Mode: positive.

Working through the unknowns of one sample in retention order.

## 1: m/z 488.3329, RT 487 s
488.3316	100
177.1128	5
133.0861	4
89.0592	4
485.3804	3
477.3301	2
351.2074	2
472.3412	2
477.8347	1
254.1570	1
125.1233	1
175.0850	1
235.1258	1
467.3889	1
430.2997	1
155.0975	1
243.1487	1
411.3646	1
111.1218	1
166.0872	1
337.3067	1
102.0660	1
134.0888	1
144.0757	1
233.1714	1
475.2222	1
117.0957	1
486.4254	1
Fragments with one fitting formula: 144.0757 C5H10N3O2+, 89.0592 C4H9O2+.

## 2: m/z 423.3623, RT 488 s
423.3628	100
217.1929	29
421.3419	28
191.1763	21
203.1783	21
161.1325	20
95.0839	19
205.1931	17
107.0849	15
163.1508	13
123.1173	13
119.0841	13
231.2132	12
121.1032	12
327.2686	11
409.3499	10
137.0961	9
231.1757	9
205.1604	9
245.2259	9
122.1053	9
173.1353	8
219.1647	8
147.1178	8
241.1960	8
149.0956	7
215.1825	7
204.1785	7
Fragments with one fitting formula: 149.0956 C10H13O+, 137.0961 C9H13O+, 107.0849 C8H11+.

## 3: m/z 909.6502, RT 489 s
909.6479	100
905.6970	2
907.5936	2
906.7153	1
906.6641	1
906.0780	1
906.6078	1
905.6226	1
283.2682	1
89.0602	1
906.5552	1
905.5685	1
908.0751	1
Best ion formula, uncertain: C46H94NaO15+. This ion alone may not settle the call.

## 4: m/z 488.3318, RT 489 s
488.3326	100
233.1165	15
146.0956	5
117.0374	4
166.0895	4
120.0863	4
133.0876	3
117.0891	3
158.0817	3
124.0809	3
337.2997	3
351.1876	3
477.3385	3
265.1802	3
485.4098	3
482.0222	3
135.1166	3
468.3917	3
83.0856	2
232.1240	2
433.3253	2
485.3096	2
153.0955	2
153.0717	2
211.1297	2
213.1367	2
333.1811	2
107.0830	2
Fragments with one fitting formula: 146.0956 C10H12N+, 135.1166 C10H15+, 83.0856 C6H11+.

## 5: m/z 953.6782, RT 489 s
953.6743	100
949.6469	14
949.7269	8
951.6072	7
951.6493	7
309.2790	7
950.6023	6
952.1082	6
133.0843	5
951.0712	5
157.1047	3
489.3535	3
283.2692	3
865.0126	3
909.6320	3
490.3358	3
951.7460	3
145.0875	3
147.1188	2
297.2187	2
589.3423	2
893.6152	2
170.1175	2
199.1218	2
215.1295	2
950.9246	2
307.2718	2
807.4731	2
Best ion formula, uncertain: C48H98NaO16+. This ion alone may not settle the call.

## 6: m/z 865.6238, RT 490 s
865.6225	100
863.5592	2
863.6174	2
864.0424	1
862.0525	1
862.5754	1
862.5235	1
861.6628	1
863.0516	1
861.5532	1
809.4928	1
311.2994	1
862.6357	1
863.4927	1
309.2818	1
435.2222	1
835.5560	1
Best ion formula, uncertain: C44H90NaO14+. This ion alone may not settle the call.

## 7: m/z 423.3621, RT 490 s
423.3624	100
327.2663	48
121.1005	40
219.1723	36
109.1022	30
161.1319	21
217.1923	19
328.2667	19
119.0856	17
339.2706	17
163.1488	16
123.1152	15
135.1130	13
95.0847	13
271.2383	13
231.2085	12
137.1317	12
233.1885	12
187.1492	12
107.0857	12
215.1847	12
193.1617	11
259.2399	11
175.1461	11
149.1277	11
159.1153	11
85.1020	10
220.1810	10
The ion is C30H47O+.

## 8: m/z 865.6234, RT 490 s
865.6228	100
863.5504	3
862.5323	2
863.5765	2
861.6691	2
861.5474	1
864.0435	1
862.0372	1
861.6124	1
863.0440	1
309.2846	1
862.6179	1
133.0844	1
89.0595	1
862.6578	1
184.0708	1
Best ion formula, uncertain: C44H90NaO14+. This ion alone may not settle the call.

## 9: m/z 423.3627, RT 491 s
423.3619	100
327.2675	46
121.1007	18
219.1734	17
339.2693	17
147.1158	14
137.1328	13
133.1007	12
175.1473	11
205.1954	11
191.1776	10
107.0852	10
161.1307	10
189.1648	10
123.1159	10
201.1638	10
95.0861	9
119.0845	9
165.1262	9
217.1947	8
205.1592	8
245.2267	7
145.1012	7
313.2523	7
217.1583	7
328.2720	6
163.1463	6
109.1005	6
Ion C30H47O+, likely [M+H]+ of C30H46O; structure open. (p = 0.82).
Annotated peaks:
m/z 423.3619 C30H47O+ (precursor)
m/z 327.2675 C23H35O+
m/z 313.2523 C22H33O+
m/z 219.1734 C15H23O+
m/z 217.1947 C16H25+
m/z 217.1583 C15H21O+
m/z 191.1776 C14H23+
m/z 175.1473 C13H19+
m/z 165.1262 C11H17O+
m/z 161.1307 C12H17+
m/z 147.1158 C11H15+
m/z 145.1012 C11H13+
m/z 133.1007 C10H13+
m/z 123.1159 C9H15+
m/z 121.1007 C9H13+
m/z 119.0845 C9H11+
m/z 109.1005 C8H13+
m/z 107.0852 C8H11+

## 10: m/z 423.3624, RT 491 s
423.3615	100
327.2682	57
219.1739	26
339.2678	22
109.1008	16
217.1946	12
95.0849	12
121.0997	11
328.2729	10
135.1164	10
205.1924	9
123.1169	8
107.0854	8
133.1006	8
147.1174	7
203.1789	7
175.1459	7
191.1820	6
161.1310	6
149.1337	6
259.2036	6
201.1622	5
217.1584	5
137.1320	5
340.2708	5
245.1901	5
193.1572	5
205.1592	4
Ion C30H47O+, likely [M+H]+ of C30H46O; structure open. (p = 0.84).
Annotated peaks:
m/z 423.3615 C30H47O+ (precursor)
m/z 339.2678 C24H35O+
m/z 259.2036 C18H27O+
m/z 219.1739 C15H23O+
m/z 217.1946 C16H25+
m/z 217.1584 C15H21O+
m/z 203.1789 C15H23+
m/z 201.1622 C15H21+
m/z 193.1572 C13H21O+
m/z 161.1310 C12H17+
m/z 137.1320 C10H17+
m/z 135.1164 C10H15+
m/z 133.1006 C10H13+
m/z 123.1169 C9H15+
m/z 121.0997 C9H13+
m/z 109.1008 C8H13+
m/z 107.0854 C8H11+
m/z 95.0849 C7H11+

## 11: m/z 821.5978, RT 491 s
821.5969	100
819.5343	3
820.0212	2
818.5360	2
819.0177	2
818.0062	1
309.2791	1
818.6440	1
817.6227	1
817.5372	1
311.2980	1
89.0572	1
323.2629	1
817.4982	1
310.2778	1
Best ion formula, uncertain: C42H86NaO13+. This ion alone may not settle the call.

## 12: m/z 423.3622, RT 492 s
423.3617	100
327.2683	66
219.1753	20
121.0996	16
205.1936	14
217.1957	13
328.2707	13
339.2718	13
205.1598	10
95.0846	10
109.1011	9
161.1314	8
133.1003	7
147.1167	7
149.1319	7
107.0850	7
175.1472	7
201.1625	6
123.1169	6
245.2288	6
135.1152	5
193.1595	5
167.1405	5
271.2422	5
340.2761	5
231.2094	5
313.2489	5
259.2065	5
Ion C30H47O+, likely [M+H]+ of C30H46O; structure open.

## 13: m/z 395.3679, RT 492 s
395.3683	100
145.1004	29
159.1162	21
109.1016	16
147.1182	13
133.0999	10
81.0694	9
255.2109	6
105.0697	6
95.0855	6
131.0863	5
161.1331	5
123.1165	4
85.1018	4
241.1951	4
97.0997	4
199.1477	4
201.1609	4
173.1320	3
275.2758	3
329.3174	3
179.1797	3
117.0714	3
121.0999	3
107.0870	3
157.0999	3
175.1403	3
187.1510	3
Fragments with one fitting formula: 173.1320 C13H17+, 159.1162 C12H15+, 157.0999 C12H13+, 145.1004 C11H13+, 133.0999 C10H13+, 123.1165 C9H15+, 121.0999 C9H13+, 105.0697 C8H9+, 95.0855 C7H11+, 81.0694 C6H9+.

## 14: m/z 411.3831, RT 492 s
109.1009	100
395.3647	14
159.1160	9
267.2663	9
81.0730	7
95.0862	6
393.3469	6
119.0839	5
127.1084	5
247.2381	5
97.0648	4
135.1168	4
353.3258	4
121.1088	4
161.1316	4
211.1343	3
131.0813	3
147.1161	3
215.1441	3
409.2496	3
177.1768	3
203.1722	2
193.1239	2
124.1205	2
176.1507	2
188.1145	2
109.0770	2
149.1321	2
Ion C26H51O3+, likely [M+H]+ of C26H50O3; structure open. (p = 0.71).
Possible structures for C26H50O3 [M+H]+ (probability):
4-(oxolan-2-yl)butan-2-yl octadecanoate, CCCCCCCCCCCCCCCCCC(=O)OC(C)CCC1CCCO1 0.14
octyl (Z,12R)-12-hydroxyoctadec-9-enoate, CCCCCCCCOC(=O)CCCCCCCC=CCC(O)CCCCCC 0.05
other 0.81
Annotated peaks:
m/z 267.2663 C18H35O+
m/z 159.1160 C12H15+
m/z 109.1009 C8H13+
m/z 97.0648 C6H9O+

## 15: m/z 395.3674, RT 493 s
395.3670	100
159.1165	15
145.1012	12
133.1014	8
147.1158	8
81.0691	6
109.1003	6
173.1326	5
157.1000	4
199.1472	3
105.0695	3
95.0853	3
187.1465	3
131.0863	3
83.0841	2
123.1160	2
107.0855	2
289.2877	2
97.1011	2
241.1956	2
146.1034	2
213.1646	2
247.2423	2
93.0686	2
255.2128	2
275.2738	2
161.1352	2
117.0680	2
Best ion formula, uncertain: C29H47+. Likely class: Steroids and steroid derivatives. (p = 0.88).
Possible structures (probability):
Ikshusterol, CCC(CCC(C)C1CCC2C3C(O)C=C4CC(O)CCC4(C)C3CCC12C)C(C)C as [M+H-2H2O]+ 0.19
Stigmast-4-ene-3,6-diol, CCC(CCC(C)C1CCC2C3CC(O)C4=CC(O)CCC4(C)C3CCC12C)C(C)C as [M+H-2H2O]+ 0.04
CCC(CCC(C)C1CCC2C3C=CC4=CC=CCC4(C)C3CCC12C)C(C)C as [M+H]+ 0.04
other 0.73
Annotated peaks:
m/z 395.3670 C29H47+ (precursor)
m/z 289.2877 C21H37+
m/z 199.1472 C15H19+
m/z 187.1465 C14H19+
m/z 173.1326 C13H17+
m/z 159.1165 C12H15+
m/z 157.1000 C12H13+
m/z 147.1158 C11H15+
m/z 145.1012 C11H13+
m/z 133.1014 C10H13+
m/z 123.1160 C9H15+
m/z 109.1003 C8H13+
m/z 107.0855 C8H11+
m/z 105.0695 C8H9+
m/z 97.1011 C7H13+
m/z 95.0853 C7H11+
m/z 93.0686 C7H9+
m/z 81.0691 C6H9+

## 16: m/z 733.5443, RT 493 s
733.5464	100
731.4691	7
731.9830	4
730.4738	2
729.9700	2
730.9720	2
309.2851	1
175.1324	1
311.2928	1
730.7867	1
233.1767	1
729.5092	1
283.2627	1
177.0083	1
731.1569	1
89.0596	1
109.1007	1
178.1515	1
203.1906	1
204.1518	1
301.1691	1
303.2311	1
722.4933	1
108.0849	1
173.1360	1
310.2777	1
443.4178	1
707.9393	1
Fragments with one fitting formula: 109.1007 C8H13+, 89.0596 C4H9O2+.

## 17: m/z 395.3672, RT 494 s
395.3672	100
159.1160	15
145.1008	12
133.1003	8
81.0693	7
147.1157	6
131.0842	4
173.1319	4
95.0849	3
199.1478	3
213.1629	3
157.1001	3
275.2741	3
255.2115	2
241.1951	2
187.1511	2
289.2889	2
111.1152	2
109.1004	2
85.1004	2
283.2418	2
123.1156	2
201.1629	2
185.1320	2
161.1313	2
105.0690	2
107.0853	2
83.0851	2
Best ion formula, uncertain: C29H47+. (p = 0.88).
Possible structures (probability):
Ikshusterol, CCC(CCC(C)C1CCC2C3C(O)C=C4CC(O)CCC4(C)C3CCC12C)C(C)C as [M+H-2H2O]+ 0.19
Stigmast-4-ene-3,6-diol, CCC(CCC(C)C1CCC2C3CC(O)C4=CC(O)CCC4(C)C3CCC12C)C(C)C as [M+H-2H2O]+ 0.04
CCC(CCC(C)C1CCC2C3C=CC4=CC=CCC4(C)C3CCC12C)C(C)C as [M+H]+ 0.04
other 0.73
Annotated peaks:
m/z 395.3672 C29H47+ (precursor)
m/z 289.2889 C21H37+
m/z 283.2418 C21H31+
m/z 213.1629 C16H21+
m/z 201.1629 C15H21+
m/z 199.1478 C15H19+
m/z 185.1320 C14H17+
m/z 173.1319 C13H17+
m/z 161.1313 C12H17+
m/z 159.1160 C12H15+
m/z 157.1001 C12H13+
m/z 147.1157 C11H15+
m/z 145.1008 C11H13+
m/z 133.1003 C10H13+
m/z 131.0842 C10H11+
m/z 123.1156 C9H15+
m/z 109.1004 C8H13+
m/z 107.0853 C8H11+
m/z 105.0690 C8H9+
m/z 95.0849 C7H11+
m/z 85.1004 C6H13+
m/z 83.0851 C6H11+
m/z 81.0693 C6H9+

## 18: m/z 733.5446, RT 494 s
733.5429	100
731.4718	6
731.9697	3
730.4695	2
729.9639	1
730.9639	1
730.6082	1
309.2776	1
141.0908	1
Best ion formula, uncertain: C38H78NaO11+. This ion alone may not settle the call.

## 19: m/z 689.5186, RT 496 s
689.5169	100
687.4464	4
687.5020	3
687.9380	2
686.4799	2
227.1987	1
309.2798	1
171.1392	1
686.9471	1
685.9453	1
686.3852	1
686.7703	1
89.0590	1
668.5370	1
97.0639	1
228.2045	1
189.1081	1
Best ion formula, uncertain: C36H74NaO10+. This ion alone may not settle the call.
